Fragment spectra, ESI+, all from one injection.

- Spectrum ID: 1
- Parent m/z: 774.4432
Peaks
126.094;15,
129.102;11,
180.101;999 C10H14NO2+,
181.105;114,
267.120;12,
301.155;16,
303.170;460 C17H23N2O3+,
304.173;98,
305.184;76 C17H25N2O3+,
306.187;17,
345.182;49,
346.183;13,
357.180;696 C20H25N2O4+,
358.184;239,
359.194;154,
360.198;39,
482.264;415 C27H36N3O5+,
483.269;137,
484.280;542 C27H38N3O5+,
485.285;185,
486.286;27,
647.345;12,
648.352;11,
649.361;98,
650.360;31
Tentative composition C43H60N5O8+. Eluted at 5.3 min.

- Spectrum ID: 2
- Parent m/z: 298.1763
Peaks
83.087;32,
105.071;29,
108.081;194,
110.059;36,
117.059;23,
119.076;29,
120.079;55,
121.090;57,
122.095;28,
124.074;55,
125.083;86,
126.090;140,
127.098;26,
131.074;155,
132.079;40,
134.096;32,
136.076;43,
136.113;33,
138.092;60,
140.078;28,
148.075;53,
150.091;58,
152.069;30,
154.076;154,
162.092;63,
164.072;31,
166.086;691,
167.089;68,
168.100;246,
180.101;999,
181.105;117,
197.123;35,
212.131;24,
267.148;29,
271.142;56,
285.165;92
By mass alone: 138.092 C8H12NO+, 108.081 C7H10N+. Eluted at 5.4 min.

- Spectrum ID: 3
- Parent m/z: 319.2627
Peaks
69.075;62,
81.072;82,
87.046;55,
91.056;121,
95.049;198 C6H7O+,
95.087;177,
96.091;74,
97.066;89,
99.042;57,
105.069;68 C8H9+,
107.084;92,
109.066;95,
110.106;64,
113.060;999 C6H9O2+,
119.087;54,
121.103;63,
133.103;60,
139.076;89,
145.102;129 C11H13+,
163.110;68,
165.125;55,
171.114;70,
207.099;58
Tentative composition C21H35O2+. The call may need more than this one scan. Eluted at 7.3 min.

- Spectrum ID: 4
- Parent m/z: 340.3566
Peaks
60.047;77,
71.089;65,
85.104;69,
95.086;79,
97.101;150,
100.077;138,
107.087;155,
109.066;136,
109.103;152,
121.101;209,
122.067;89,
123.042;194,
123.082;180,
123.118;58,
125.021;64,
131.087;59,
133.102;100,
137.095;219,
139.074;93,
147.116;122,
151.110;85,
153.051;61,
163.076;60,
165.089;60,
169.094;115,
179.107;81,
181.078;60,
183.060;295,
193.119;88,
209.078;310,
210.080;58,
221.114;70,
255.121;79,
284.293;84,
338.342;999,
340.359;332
Tentative composition C22H46NO+. Eluted at 10.5 min.

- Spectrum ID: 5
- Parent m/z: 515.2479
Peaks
121.061;137 C3H9N2O3+,
121.101;97 C9H13+,
123.042;999 C5H5N3O+•,
124.046;102,
137.057;368,
139.076;117 C8H11O2+,
165.051;225,
177.088;173 C7H9N6+,
179.068;248 C6H7N6O+,
181.083;723 C6H9N6O+,
183.063;281,
193.082;228,
195.098;230,
197.077;299,
209.076;323 C6H13N2O6+,
210.083;109,
211.093;158,
221.115;125,
223.094;268 C8H11N6O2+,
235.129;130,
237.109;392,
237.145;104,
239.089;112 C8H11N6O3+,
251.124;235,
253.104;171,
253.139;199,
255.122;524 C13H19O5+,
267.120;193,
269.135;111,
295.151;148,
309.167;228 C13H21N6O3+,
311.146;219,
325.161;276,
327.175;108,
385.181;109 C15H25N6O6+,
513.266;158
Tentative composition C21H35N6O9+. The call may need more than this one scan. Eluted at 11.6 min.

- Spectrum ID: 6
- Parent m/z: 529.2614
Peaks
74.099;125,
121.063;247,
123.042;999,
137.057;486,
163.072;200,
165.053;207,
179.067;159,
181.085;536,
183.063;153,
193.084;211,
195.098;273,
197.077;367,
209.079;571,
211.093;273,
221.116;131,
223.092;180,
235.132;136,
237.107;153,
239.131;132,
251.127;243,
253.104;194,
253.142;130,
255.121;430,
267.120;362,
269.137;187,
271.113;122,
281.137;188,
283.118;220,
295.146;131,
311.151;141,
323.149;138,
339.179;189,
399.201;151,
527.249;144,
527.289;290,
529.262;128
Ranked ion formulas (unconfirmed): C24H42NaO11+ (95% of fragment height). Eluted at 11.7 min.

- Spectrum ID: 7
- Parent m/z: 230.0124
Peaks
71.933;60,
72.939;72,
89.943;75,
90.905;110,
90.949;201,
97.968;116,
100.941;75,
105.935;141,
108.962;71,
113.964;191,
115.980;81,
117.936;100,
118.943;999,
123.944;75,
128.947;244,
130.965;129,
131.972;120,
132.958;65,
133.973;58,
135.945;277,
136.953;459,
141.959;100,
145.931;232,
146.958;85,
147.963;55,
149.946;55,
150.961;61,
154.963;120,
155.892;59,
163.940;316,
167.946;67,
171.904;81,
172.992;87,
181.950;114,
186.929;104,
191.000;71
Reads as inorganic or metal-containing ion. Eluted at 12.5 min.

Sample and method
Organism: Homo sapiens
Mass spectrometer: maXis
Study design: Human fecal samples were collected at baseline and after ketone supplementation added to a ketogenic diet. The untargeted metabolomics design compares the same participants before and after supplementation.
Preparation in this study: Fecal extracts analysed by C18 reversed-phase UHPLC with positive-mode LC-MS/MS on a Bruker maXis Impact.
Material: feces
Method: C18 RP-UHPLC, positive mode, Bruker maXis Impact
Time: baseline
Treatment: baseline before ketone supplementation
Project: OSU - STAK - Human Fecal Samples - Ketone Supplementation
